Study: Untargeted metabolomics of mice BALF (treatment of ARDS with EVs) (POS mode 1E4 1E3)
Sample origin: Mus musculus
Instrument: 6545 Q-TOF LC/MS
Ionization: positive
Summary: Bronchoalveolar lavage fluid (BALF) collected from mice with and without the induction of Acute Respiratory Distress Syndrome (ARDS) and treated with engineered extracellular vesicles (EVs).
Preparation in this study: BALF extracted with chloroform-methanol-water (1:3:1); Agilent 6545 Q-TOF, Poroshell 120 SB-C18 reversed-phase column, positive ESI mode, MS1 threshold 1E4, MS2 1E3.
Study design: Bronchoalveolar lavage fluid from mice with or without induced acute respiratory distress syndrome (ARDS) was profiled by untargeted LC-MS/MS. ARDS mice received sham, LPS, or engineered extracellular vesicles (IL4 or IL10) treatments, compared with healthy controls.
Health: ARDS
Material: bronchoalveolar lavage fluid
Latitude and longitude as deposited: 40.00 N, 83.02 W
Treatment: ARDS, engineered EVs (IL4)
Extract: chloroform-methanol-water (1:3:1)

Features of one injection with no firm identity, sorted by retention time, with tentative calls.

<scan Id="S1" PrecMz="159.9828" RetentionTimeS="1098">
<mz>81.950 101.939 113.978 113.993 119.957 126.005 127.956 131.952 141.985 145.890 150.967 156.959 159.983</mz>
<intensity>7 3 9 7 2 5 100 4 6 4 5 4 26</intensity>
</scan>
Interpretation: Likely inorganic or metal-containing ion.

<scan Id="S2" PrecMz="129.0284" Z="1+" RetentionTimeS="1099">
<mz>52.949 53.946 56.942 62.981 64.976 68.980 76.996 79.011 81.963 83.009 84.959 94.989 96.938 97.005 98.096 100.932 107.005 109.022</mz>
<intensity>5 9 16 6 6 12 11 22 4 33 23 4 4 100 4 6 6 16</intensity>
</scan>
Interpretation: Likely inorganic or metal-containing ion. A better scan would help confirm this.

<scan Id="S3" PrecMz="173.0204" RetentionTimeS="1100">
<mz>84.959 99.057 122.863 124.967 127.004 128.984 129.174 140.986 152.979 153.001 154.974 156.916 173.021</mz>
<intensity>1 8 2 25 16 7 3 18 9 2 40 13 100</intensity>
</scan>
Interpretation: Likely inorganic or metal-containing ion.

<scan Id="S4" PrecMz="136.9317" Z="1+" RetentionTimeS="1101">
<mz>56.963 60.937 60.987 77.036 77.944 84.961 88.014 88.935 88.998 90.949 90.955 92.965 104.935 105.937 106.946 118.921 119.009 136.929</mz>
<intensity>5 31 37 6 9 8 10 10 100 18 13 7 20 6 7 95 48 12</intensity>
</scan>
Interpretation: Likely inorganic or metal-containing ion.

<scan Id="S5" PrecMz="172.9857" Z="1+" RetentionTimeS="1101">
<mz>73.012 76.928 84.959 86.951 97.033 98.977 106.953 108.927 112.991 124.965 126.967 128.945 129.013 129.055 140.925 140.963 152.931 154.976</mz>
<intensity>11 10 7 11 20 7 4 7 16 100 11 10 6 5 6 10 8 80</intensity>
<label>"" "" "" "" "" "" "" "" "" "" "" "" "C2H10O2PS+ (loss of CS)" "" "" "" "" ""</label>
</scan>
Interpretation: Tentative composition C3H10O2PS2+.

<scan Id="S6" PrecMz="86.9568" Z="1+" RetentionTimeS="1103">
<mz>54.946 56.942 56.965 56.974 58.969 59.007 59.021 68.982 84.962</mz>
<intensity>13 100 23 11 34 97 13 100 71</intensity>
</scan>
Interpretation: Likely inorganic or metal-containing ion.

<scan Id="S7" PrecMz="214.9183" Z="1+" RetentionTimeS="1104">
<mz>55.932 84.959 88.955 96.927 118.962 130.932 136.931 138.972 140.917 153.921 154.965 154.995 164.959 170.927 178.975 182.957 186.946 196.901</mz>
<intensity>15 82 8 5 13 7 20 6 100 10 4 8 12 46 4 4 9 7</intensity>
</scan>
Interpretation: Likely inorganic or metal-containing ion.

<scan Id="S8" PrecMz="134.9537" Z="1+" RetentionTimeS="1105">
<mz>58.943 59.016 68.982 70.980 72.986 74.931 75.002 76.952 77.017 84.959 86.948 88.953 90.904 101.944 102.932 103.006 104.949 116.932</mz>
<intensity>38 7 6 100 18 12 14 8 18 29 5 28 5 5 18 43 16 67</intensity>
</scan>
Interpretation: Likely inorganic or metal-containing ion.

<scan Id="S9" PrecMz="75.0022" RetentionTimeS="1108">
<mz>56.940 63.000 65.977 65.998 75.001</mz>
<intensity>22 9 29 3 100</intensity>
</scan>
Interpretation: Likely inorganic or metal-containing ion.

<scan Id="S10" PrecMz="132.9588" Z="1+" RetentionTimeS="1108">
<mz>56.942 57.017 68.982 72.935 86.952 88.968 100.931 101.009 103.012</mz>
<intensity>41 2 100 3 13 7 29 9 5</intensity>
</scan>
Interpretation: Likely inorganic or metal-containing ion.

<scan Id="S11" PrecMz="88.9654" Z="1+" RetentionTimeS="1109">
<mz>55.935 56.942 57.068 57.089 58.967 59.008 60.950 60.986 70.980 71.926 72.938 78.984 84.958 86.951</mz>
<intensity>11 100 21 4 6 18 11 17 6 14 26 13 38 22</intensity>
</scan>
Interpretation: Likely inorganic or metal-containing ion. A better scan would help confirm this.

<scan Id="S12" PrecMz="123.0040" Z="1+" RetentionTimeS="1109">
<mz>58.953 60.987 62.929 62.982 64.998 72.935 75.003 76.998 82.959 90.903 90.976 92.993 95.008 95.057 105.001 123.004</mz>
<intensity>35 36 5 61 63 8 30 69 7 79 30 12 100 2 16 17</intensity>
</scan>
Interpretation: Neutral losses: CO to 95.008, CH4O to 90.976, CH2O2 to 76.998, C2H4O2 to 62.982. No confident formula. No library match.

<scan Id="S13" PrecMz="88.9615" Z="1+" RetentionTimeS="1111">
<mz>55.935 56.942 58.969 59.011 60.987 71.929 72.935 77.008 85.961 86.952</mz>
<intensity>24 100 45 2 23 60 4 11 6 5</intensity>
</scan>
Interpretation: Likely inorganic or metal-containing ion.

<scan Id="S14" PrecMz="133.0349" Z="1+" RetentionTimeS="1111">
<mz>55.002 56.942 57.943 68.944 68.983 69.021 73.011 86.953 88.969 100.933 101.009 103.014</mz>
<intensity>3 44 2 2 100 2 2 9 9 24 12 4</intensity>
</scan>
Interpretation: Reads as magnesium adduct ion (MgC3H9O4+).

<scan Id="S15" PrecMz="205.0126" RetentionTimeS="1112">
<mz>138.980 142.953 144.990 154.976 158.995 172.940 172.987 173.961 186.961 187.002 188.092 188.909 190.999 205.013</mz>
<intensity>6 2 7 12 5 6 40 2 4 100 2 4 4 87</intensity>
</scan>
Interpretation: Likely inorganic or metal-containing ion. A better scan would help confirm this.
